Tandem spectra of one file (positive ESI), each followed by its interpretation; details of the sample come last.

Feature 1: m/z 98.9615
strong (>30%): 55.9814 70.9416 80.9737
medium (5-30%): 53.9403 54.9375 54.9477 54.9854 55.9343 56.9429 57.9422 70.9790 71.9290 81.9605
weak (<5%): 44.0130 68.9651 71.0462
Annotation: Reads as inorganic or metal-containing ion.

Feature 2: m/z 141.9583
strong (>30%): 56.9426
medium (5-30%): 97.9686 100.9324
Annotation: Reads as inorganic or metal-containing ion.

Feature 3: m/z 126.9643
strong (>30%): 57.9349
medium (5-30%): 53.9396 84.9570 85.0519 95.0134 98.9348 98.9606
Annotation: Reads as inorganic or metal-containing ion.

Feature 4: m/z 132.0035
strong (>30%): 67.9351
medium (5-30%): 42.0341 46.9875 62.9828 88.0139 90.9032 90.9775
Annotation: Reads as inorganic or metal-containing ion.

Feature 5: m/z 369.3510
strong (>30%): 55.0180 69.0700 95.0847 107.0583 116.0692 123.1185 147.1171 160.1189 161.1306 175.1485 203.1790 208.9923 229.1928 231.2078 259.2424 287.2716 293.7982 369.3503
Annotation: Ion formula C27H45+; adduct and structure open. Some main peaks are unassigned, so the spectrum may be mixed.

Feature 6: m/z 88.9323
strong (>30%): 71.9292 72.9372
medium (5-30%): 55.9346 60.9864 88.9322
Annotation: Reads as inorganic or metal-containing ion.

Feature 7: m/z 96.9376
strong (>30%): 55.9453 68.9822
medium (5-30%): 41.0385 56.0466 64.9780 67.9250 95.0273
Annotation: Reads as inorganic or metal-containing ion.

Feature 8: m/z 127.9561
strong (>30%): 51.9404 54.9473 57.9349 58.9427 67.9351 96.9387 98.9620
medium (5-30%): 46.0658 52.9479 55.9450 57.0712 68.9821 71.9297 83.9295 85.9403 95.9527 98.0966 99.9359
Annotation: Reads as inorganic or metal-containing ion.

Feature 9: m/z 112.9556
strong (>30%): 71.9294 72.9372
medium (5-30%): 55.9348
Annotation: Reads as inorganic or metal-containing ion.

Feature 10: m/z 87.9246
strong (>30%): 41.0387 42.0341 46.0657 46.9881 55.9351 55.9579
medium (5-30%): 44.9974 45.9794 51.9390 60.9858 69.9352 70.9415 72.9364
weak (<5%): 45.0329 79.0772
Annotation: No formula scored well. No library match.

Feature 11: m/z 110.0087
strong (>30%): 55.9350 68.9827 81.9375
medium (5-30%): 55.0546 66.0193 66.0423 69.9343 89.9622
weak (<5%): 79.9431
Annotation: Reads as inorganic or metal-containing ion.

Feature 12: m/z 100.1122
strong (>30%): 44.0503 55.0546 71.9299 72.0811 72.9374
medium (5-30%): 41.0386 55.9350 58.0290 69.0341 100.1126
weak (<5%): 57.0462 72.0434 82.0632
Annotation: C6H14N+; most likely C6H13N as [M+H]+. No structure assigned.

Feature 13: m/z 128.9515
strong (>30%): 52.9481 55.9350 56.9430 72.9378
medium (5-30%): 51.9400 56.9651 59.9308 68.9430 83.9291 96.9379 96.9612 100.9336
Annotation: Reads as inorganic or metal-containing ion.

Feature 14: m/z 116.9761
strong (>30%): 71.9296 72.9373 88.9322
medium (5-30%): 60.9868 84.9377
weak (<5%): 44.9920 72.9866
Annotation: Reads as inorganic or metal-containing ion.

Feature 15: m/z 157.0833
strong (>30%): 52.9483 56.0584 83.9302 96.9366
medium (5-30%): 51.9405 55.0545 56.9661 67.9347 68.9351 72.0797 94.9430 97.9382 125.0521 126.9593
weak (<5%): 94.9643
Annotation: Reads as inorganic or metal-containing ion.

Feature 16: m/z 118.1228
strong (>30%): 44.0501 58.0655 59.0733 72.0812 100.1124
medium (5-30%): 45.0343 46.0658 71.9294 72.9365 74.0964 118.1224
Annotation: Likely N,N-Diethylethanolamine, CCN(CC)CCO (C6H15NO, [M+H]+). Class: Organonitrogen compounds.
Fragment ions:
  44.0501: C2H6N+
  45.0343: C2H5O+
  46.0658: C2H8N+
  58.0655: C3H8N+
  72.0812: C4H10N+
  74.0964: C4H12N+
  100.1124: C6H14N+
  118.1224: C6H16NO+ (precursor)
Possible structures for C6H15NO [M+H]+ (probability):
  N,N-Diethylethanolamine, CCN(CC)CCO, p=0.80
  not listed, p=0.20

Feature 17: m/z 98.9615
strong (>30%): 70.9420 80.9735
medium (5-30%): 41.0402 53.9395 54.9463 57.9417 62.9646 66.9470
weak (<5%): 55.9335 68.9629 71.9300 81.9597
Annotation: Reads as inorganic or metal-containing ion.

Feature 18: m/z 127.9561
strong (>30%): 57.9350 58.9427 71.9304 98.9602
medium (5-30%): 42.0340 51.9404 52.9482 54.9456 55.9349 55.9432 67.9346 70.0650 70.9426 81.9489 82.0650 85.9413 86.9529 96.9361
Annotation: Reads as inorganic or metal-containing ion.

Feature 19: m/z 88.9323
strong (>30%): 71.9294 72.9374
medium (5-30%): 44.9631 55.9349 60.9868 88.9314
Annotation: Reads as inorganic or metal-containing ion.

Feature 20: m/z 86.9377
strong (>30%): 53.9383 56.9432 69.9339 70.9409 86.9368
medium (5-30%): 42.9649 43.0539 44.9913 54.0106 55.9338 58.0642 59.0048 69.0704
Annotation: No formula scored well. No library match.

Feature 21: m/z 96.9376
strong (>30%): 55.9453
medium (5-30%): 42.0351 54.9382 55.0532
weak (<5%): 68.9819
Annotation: Reads as inorganic or metal-containing ion.

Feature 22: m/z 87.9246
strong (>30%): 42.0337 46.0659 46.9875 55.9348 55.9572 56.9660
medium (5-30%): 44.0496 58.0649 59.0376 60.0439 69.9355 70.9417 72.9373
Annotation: Reads as inorganic or metal-containing ion.

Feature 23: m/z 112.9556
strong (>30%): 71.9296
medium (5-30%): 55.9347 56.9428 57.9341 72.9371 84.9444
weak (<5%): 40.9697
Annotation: Reads as inorganic or metal-containing ion.

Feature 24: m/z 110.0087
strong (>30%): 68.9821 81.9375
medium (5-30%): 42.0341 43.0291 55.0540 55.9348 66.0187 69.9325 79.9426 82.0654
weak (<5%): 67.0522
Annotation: Reads as inorganic or metal-containing ion.

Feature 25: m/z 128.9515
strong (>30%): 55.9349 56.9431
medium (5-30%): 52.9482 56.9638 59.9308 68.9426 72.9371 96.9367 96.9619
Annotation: Reads as inorganic or metal-containing ion.

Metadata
Source: Homo sapiens
Acquired on: 6545 Q-TOF LC/MS
Study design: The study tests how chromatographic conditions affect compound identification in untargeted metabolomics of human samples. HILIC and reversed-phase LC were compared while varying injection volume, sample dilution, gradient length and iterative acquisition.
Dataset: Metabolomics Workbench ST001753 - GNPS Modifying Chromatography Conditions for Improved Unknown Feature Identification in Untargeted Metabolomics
